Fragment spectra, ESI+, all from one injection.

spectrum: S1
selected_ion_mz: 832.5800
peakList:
  146.9808: 401
  164.9915: 63  # C2H7NaO5P+
  184.0718: 999
  185.0746: 53
  207.9995: 86
  627.5334: 138
  649.5148: 234
  650.5312: 102
  651.5140: 55
  652.6018: 51
  653.5939: 62
  773.5084: 60  # C43H75NaO8P+ (C3H9N lost)
  830.5555: 64
  832.5817: 873  # precursor
Annotation: Ion formula probably C46H84NNaO8P+. Class: Glycerophospholipids. Elutes at 10.9 min.

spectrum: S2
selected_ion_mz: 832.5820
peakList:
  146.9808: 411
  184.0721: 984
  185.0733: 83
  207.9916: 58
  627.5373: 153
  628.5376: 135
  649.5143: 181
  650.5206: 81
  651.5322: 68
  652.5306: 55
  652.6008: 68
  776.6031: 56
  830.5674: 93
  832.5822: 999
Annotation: Ion formula probably C46H84NNaO8P+. Elutes at 10.9 min.

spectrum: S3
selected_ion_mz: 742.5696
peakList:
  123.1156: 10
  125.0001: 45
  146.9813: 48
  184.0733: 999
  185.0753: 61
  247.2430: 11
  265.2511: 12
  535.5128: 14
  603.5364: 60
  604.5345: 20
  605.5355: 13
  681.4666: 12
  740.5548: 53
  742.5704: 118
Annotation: Ion formula probably C40H82NNaO7P+. Another ion of the same compound would help confirm this. Elutes at 10.9 min.

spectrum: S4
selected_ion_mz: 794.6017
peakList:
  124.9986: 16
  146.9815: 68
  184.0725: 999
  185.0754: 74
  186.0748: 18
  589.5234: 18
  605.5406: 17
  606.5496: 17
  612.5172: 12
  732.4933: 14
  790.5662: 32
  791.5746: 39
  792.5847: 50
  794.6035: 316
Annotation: Ion formula probably C46H85NO7P+. Class: Glycerophospholipids. Elutes at 11.0 min.

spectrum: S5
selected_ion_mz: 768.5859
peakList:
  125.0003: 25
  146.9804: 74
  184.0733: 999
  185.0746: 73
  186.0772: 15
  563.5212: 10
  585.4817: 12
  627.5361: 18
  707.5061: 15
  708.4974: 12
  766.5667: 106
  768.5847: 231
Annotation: Probably PC O-36:4, C44H82NO7P, as [M+H]+. A better scan would help confirm this. Elutes at 11.0 min.

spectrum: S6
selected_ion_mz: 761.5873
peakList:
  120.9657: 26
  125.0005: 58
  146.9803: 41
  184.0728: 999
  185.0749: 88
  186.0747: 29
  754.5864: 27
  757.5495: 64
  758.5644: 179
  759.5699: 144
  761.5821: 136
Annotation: Probably PC 34:1, C42H82NO8P, as [M+H]+. What was isolated is the M+1 isotope of that ion. Elutes at 11.1 min.

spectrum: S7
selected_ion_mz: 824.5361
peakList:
  146.9815: 167
  184.0723: 999
  185.0761: 136
  551.5031: 135  # C35H67O4+
  571.5284: 65
  573.4764: 73
  697.4794: 122  # C39H70O8P+ (C6H9NO2 lost)
  756.5502: 74
  810.5983: 112
  811.6039: 82
  820.6238: 143
  821.6194: 162
  822.6312: 230
  824.5394: 130  # precursor
Annotation: Ion formula probably C45H79NO10P+. Elutes at 11.1 min.

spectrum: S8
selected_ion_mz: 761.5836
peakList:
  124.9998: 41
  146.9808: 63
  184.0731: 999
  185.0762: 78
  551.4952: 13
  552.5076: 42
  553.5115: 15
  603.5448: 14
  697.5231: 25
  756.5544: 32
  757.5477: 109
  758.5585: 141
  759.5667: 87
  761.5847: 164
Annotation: A weak lead: PC 34:1, C42H82NO8P, [M+H]+. What was isolated is the M+1 isotope of that ion. Elutes at 11.2 min.

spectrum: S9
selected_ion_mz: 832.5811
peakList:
  146.9810: 419
  184.0726: 165
  203.1791: 37  # C15H23+
  341.3027: 50  # C21H41O3+
  342.3094: 37
  489.2360: 40  # C25H39NaO6P+
  627.5357: 55
  628.5377: 46
  649.5168: 250
  650.5182: 143
  651.5243: 49
  773.5022: 53  # C43H75NaO8P+ (C3H9N lost)
  774.5087: 31  # C42H74NNaO8P+ (C4H10 lost)
  832.5825: 999  # precursor
Annotation: Ion formula probably C46H84NNaO8P+. Class: Glycerophospholipids. Elutes at 11.2 min.

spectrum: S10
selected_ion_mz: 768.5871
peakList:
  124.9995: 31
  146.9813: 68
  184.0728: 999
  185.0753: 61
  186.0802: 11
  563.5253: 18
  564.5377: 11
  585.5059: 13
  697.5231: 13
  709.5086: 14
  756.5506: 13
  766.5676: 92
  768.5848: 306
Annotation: A weak lead: PC O-36:4, C44H82NO7P, [M+H]+. A better scan would help confirm this. Elutes at 11.2 min.

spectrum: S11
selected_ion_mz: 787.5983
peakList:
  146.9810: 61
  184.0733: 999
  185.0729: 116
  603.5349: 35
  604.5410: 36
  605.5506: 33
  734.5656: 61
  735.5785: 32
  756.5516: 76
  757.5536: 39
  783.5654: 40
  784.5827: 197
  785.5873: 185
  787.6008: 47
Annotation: Ion formula probably C44H85NO8P+. What was isolated is the M+1 isotope of that ion. Elutes at 11.2 min.

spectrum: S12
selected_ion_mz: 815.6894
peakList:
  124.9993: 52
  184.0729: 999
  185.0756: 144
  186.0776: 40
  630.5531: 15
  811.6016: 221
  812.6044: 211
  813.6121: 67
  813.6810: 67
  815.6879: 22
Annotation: A weak lead: SM 42:2;O2, C47H93N2O6P, [M+H]+. What was isolated is the M+2 isotope of that ion. Elutes at 11.2 min.

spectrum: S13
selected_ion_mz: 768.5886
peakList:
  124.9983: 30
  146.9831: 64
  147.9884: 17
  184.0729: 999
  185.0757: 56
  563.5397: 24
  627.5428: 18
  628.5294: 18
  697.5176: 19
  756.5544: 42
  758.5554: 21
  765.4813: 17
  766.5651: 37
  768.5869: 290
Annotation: Probably PC O-36:4, C44H82NO7P, as [M+H]+. A better scan would help confirm this. Elutes at 11.3 min.

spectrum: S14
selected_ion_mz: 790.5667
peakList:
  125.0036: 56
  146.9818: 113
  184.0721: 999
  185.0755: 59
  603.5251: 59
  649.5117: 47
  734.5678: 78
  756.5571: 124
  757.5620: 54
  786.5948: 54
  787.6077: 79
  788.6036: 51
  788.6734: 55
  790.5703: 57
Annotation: A weak lead: PC O-38:7, C46H80NO7P, [M+H]+. A better scan would help confirm this. Elutes at 11.3 min.

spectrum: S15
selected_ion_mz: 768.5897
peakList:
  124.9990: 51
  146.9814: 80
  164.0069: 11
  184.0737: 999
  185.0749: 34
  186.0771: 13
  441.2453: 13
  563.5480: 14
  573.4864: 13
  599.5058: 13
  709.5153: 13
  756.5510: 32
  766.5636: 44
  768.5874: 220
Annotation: Probably PC O-36:4, C44H82NO7P, as [M+H]+. A better scan would help confirm this. Elutes at 11.3 min.

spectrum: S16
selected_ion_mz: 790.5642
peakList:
  146.9814: 112
  184.0725: 999
  185.0762: 58
  551.5056: 42  # C35H67O4+
  603.5349: 67  # C39H71O4+ (C3H10NO6P lost)
  605.5543: 80  # C39H73O4+ (C3H8NO6P lost)
  734.5645: 73  # C40H81NO8P+ (C2O2 lost)
  756.5414: 50
  757.5591: 55
  787.5961: 73
  787.6641: 78
  788.6127: 119
  788.6738: 53
  790.5695: 81
Annotation: Ion formula probably C42H81NO10P+. A better scan would help confirm this. Elutes at 11.4 min.

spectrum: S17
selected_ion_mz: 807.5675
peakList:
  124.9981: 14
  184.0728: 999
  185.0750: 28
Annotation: Probably PC 38:6, C46H80NO8P, as [M+H]+. What was isolated is the M+1 isotope of that ion. Elutes at 11.4 min.

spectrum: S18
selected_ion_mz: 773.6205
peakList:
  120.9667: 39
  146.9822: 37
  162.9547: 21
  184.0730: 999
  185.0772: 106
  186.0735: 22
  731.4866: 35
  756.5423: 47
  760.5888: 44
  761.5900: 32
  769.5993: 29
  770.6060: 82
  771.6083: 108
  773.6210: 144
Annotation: Probably PC O-36:2, C44H86NO7P, as [M+H]+. What was isolated is the M+1 isotope of that ion. Elutes at 11.5 min.

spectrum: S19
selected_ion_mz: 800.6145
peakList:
  146.9842: 69
  184.0730: 999
  185.0738: 203
  337.2704: 44  # C21H37O3+
  746.5986: 48
  756.5435: 53
  757.5494: 42
  760.5903: 76  # C42H83NO8P+ (C3H4 lost)
  782.5784: 73
  783.5624: 51
  796.6235: 145
  797.6282: 87
  798.6196: 96
  800.6088: 67  # precursor
Annotation: Likely formula C45H86NO8P ([M+H]+, ion C45H87NO8P+). Class: Glycerophospholipids. A better scan would help confirm this. Elutes at 11.6 min.

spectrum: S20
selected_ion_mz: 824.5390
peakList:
  146.9805: 144
  184.0722: 999
  185.0821: 63
  239.2368: 61  # C16H31O+
  551.5017: 106
  573.4810: 155
  697.4803: 57
  756.5442: 168
  757.5517: 112
  810.5978: 95
  821.6088: 79
  822.5532: 98
  822.6271: 124
  824.5453: 194  # precursor
Annotation: Ion formula probably C43H80NNaO10P+. Another ion of the same compound would help confirm this. Elutes at 11.7 min.

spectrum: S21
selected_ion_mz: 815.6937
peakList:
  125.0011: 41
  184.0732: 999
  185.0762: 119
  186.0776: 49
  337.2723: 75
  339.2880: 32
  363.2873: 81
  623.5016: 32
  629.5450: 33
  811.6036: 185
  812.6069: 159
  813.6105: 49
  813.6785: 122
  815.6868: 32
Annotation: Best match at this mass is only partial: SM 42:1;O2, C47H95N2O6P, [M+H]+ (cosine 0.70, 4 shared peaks). Elutes at 11.8 min.

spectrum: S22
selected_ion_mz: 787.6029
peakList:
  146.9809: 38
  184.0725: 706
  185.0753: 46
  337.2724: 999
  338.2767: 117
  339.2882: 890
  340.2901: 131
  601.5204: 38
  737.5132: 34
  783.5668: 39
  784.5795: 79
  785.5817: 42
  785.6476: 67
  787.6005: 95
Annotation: Ion formula probably C44H85NO8P+. Class: Glycerophospholipids. What was isolated is the M+1 isotope of that ion. Elutes at 11.9 min.

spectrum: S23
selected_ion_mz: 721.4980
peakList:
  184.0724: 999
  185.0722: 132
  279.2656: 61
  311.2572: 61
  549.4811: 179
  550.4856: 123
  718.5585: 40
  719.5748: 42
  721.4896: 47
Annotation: Tentative formulas, best first: C38H74O10P+ 0.16. Elutes at 12.0 min.

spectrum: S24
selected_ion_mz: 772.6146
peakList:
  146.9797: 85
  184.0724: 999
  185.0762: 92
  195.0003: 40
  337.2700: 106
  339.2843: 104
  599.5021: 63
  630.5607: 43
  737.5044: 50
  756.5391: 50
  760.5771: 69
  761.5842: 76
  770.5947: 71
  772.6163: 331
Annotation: Likely formula C44H86NO7P ([M+H]+, ion C44H87NO7P+). A better scan would help confirm this. Elutes at 12.1 min.

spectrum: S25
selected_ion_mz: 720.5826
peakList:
  109.1011: 49  # C8H13+
  124.9955: 54
  166.0585: 57
  184.0717: 999
  185.0803: 68
  237.2206: 64  # C16H29O+
  549.4836: 159
  550.4758: 76
  577.5057: 36
  583.4802: 41
  718.5596: 91
  720.5787: 348
Annotation: Probably PC O-32:0, C40H82NO7P, as [M+H]+. Elutes at 12.1 min.

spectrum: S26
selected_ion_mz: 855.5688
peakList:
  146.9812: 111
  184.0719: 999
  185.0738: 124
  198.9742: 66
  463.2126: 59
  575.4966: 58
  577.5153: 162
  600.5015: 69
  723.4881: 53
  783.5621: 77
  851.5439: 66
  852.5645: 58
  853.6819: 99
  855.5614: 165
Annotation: A weak lead: PC 42:10, C50H80NO8P, [M+H]+. What was isolated is the M+1 isotope of that ion. Elutes at 12.1 min.

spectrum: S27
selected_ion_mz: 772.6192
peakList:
  146.9799: 68
  184.0735: 999
  185.0754: 64
  195.0012: 82
  337.2705: 59  # C21H37O3+
  339.2868: 64  # C21H39O3+
  599.5011: 36
  629.5496: 36
  760.5878: 94
  761.5902: 60
  769.4954: 65
  770.4971: 40
  770.5983: 52
  772.6188: 168  # precursor
Annotation: Likely formula C44H86NO7P ([M+H]+, ion C44H87NO7P+). Class: Glycerophospholipids. Elutes at 12.1 min.

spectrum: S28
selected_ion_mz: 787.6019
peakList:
  125.0007: 39
  146.9811: 30
  184.0729: 999
  185.0764: 51
  337.2718: 68
  339.2871: 58  # C21H39O3+
  599.5009: 58
  600.5046: 19
  737.5101: 14
  783.5648: 58
  784.5718: 49
  785.5776: 27
  785.6477: 35
  787.6002: 123  # precursor
Annotation: Likely formula C43H80NO8P ([M+NH4]+, ion C43H84N2O8P+). A better scan would help confirm this. Elutes at 12.1 min.

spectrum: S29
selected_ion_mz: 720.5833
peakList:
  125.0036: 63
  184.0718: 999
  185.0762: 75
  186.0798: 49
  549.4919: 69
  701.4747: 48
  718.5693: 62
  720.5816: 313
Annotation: Probably PC O-32:0, C40H82NO7P, as [M+H]+. A better scan would help confirm this. Elutes at 12.1 min.

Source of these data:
Organism: Homo sapiens
Instrument: maXis
Material: lung tissue
Extract: ethyl acetate:methanol:water 2:2:1
Clinical group: cystic fibrosis
Dataset: Cystic Fibrosis Human lung tissue
Repository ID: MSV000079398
